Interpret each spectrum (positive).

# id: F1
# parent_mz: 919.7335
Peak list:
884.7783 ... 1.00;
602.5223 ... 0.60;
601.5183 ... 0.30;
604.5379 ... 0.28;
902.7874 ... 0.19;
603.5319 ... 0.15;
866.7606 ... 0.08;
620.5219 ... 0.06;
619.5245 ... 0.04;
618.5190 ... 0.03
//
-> Composition C57H100NaO7+; not identified further. Likely class: Glycerolipids. This ion alone may not settle the call. Estimated probability 0.97. Observed at 566 s.

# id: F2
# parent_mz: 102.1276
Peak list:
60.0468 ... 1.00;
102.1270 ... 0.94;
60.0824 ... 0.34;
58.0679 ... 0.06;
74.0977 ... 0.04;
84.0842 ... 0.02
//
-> Best ion formula, uncertain: C6H16N+. Much of the strong signal is not assigned to this ion. Observed at 572 s.

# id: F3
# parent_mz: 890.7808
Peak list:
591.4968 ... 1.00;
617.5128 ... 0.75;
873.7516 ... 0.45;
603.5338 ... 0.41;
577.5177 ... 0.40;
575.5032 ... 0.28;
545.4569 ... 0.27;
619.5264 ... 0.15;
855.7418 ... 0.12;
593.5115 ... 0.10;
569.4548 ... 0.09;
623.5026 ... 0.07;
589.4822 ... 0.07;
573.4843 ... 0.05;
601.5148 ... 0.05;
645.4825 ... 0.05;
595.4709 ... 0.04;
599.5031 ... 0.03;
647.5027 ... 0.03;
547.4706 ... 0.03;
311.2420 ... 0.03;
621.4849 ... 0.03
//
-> Best ion formula, uncertain: C55H104NO7+. Observed at 578 s.
Fragment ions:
545.4569 C35H61O4+
573.4843 C37H65O4+
575.5032 C37H67O4+
577.5177 C37H69O4+
589.4822 C37H65O5+
591.4968 C37H67O5+
593.5115 C37H69O5+
601.5148 C39H69O4+
603.5338 C39H71O4+
617.5128 C39H69O5+
619.5264 C39H71O5+
855.7418 C55H99O6+ loss of H2O + NH3
873.7516 C55H101O7+ loss of NH3

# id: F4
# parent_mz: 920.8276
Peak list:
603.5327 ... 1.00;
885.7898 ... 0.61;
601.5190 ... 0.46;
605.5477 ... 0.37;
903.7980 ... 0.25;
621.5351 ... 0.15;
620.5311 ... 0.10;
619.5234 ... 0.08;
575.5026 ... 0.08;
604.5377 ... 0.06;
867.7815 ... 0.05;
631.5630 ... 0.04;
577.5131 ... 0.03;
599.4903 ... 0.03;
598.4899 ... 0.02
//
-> Best ion formula, uncertain: C57H110NO7+. Observed at 584 s.
Fragment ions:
575.5026 C37H67O4+
603.5327 C39H71O4+
605.5477 C39H73O4+
619.5234 C39H71O5+
620.5311 C39H72O5+•
621.5351 C38H71NO5+•
867.7815 C57H103O5+ loss of 2 H2O + NH3
885.7898 C57H105O6+ loss of H2O + NH3
903.7980 C57H107O7+ loss of NH3

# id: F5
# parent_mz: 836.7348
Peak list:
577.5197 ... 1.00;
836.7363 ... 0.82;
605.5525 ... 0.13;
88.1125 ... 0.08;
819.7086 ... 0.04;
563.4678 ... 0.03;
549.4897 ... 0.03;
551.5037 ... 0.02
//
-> Best ion formula, uncertain: C51H98NO7+. Estimated probability 0.67. Observed at 590 s.
Fragment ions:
577.5197 C37H69O4+
605.5525 C39H73O4+
836.7363 precursor

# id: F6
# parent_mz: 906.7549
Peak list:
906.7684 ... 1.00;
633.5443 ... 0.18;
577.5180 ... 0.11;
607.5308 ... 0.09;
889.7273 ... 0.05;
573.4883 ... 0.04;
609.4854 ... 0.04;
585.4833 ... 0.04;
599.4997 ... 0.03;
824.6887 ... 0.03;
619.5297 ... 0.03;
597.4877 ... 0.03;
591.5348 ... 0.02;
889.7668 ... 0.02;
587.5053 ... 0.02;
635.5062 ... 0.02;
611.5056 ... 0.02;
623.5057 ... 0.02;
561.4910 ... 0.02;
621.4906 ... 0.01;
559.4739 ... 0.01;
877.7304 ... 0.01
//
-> Composition C58H100NO6+; not identified further. Likely class: Glycerolipids. A better scan would help confirm this. Estimated probability 0.91. Observed at 591 s.
Fragment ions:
577.5180 C37H69O4+
585.4833 C38H65O4+
591.5348 C38H71O4+
597.4877 C39H65O4+
599.4997 C39H67O4+
609.4854 C40H65O4+
611.5056 C40H67O4+
619.5297 C39H71O5+
623.5057 C41H67O4+
633.5443 C40H73O5+
635.5062 C38H69NO6+•
824.6887 C56H90NO3+ loss of C2H10O3
877.7304 C57H97O6+ loss of CH3N
889.7273 C58H97O6+ loss of NH3

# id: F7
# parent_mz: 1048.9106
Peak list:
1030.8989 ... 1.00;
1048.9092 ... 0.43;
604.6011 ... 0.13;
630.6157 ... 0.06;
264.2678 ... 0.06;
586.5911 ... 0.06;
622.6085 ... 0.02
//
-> Best ion formula, uncertain: C64H122NO9+. Estimated probability 0.89. Observed at 594 s.
Fragment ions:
264.2678 C18H34N+
586.5911 C40H76NO+
604.6011 C40H78NO2+
630.6157 C42H80NO2+
1030.8989 C64H120NO8+ loss of H2O
1048.9092 precursor

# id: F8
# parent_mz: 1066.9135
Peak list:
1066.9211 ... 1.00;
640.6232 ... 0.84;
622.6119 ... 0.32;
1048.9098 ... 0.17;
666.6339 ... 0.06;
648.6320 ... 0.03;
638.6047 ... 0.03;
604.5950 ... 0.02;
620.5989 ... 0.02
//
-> Tentatively CCCCCCCCCCCC=CC(O)C(COC1OC(CO)C(O)C(O)C1OC(=O)CCCCCCCCCCCCCCC)NC(=O)C(O)CCCCCCCCCCCCCCCCCCCCCCCC or a related isomer (C64H123NO10, [M+H]+). Likely class: Sphingolipids. Estimated probability 0.52. Observed at 594 s.
Fragment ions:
622.6119 C40H80NO3+
640.6232 C40H82NO4+
666.6339 C42H84NO4+
1048.9098 C64H122NO9+ loss of H2O
1066.9211 precursor

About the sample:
Species: Mus musculus
Run details: treatment: high-fat diet plus streptozotocin; material: sciatic nerve; strain: C57BL/6; time: 24 weeks of age
Study: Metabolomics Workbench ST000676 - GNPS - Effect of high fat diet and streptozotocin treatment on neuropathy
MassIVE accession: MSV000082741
